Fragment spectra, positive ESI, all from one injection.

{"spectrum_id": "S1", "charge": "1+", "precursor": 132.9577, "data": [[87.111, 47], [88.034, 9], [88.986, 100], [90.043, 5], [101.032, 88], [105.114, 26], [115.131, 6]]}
Reads as inorganic or metal-containing ion. A better scan would help confirm this. (p = 0.74). Eluted at 9.2 min.

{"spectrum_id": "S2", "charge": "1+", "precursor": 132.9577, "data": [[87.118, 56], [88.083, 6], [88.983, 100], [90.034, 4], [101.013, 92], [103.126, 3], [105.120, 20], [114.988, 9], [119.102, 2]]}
Reads as inorganic or metal-containing ion. A better scan would help confirm this. (p = 0.72). Eluted at 9.1 min.

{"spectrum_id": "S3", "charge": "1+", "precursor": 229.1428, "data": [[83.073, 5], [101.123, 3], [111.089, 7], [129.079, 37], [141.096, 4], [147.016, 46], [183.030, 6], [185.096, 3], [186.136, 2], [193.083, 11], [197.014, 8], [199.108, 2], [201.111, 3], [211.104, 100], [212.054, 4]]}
Tentative composition C12H21O4+. A better scan would help confirm this. Much of the strong signal is not assigned to this ion. Eluted at 9.1 min.

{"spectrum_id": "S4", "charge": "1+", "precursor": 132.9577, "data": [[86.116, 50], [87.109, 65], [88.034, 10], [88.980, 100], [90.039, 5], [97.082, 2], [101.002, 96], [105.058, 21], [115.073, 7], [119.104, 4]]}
Reads as inorganic or metal-containing ion. A better scan would help confirm this. (p = 0.65). Eluted at 9.1 min.

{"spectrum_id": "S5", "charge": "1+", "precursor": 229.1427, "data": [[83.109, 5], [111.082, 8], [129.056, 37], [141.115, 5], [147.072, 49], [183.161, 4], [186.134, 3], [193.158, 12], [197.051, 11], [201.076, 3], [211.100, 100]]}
Tentative composition C12H21O4+. A better scan would help confirm this. Much of the strong signal is not assigned to this ion. Eluted at 9.2 min.

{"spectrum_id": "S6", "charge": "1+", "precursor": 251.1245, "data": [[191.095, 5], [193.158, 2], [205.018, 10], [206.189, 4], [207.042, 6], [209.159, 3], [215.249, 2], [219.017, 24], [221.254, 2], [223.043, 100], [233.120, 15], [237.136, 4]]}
Ion formula C12H20NaO4+; adduct and structure open. This ion alone may not settle the call. Much of the strong signal is not assigned to this ion. Eluted at 9.1 min.

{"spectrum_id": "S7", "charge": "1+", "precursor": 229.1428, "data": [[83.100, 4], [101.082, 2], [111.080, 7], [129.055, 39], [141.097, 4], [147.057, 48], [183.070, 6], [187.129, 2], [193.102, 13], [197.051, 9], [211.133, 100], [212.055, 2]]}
Mass differences fit H2O to 211.133. Tentative composition C12H21O4+. A better scan would help confirm this. (p = 0.79). Eluted at 9.1 min.

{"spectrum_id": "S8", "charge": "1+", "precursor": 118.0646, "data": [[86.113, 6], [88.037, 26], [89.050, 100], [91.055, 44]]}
Mass differences fit HCN to 91.055. Tentative composition C8H8N+. Much of the strong signal is not assigned to this ion. Eluted at 8.8 min.

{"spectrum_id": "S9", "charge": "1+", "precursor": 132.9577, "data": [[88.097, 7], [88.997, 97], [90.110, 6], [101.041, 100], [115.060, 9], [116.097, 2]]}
Reads as inorganic or metal-containing ion. A better scan would help confirm this. (p = 0.71). Eluted at 9.1 min.

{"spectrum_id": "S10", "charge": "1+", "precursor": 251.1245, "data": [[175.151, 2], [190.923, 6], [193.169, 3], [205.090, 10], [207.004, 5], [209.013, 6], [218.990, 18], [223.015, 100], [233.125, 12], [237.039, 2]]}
Tentative composition C12H20NaO4+. This ion alone may not settle the call. Much of the strong signal is not assigned to this ion. Eluted at 9.1 min.

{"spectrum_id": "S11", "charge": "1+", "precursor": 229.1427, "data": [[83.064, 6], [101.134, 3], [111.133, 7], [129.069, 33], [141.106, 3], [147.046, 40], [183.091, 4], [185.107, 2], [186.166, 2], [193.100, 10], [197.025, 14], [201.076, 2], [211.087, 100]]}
Tentative composition C12H21O4+. A better scan would help confirm this. Much of the strong signal is not assigned to this ion. Eluted at 9.2 min.

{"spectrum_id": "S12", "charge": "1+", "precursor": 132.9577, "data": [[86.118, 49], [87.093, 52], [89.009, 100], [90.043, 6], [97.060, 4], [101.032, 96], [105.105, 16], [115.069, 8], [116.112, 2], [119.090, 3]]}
Reads as inorganic or metal-containing ion. A better scan would help confirm this. (p = 0.69). Eluted at 9.1 min.

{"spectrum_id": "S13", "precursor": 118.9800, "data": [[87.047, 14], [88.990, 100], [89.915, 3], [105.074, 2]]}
Reads as inorganic or metal-containing ion. A better scan would help confirm this. (p = 0.78). Eluted at 9.2 min.

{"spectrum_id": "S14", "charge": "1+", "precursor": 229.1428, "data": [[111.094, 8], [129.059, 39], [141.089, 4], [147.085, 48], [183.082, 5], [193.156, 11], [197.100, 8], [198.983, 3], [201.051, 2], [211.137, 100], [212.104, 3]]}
Tentative composition C12H21O4+. A better scan would help confirm this. Much of the strong signal is not assigned to this ion. Eluted at 9.1 min.

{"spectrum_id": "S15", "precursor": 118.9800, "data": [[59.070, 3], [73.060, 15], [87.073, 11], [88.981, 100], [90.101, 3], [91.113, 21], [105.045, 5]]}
Reads as inorganic or metal-containing ion. A better scan would help confirm this. (p = 0.78). Eluted at 9.1 min.

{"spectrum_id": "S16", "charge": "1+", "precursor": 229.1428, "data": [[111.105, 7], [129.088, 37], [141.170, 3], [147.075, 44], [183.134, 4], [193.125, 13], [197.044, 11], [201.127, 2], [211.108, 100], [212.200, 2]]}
Tentative composition C12H21O4+. A better scan would help confirm this. Much of the strong signal is not assigned to this ion. Eluted at 9.1 min.

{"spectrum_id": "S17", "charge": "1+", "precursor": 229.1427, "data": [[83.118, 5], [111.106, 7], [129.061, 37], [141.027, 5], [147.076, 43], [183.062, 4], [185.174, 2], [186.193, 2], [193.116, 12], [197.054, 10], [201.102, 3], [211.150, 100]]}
Tentative composition C12H21O4+. A better scan would help confirm this. Much of the strong signal is not assigned to this ion. Eluted at 9.1 min.

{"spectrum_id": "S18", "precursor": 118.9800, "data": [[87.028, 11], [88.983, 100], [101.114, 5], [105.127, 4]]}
Reads as inorganic or metal-containing ion. A better scan would help confirm this. (p = 0.78). Eluted at 9.2 min.

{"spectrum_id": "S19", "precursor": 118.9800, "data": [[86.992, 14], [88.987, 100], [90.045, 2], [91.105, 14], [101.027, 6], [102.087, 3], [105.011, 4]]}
Reads as inorganic or metal-containing ion. A better scan would help confirm this. (p = 0.78). Eluted at 9.1 min.

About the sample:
Organism or sample type: Homo sapiens
Acquired on: LTQ Orbitrap Velos (Thermo Scientific)
Material: maternal plasma
Project: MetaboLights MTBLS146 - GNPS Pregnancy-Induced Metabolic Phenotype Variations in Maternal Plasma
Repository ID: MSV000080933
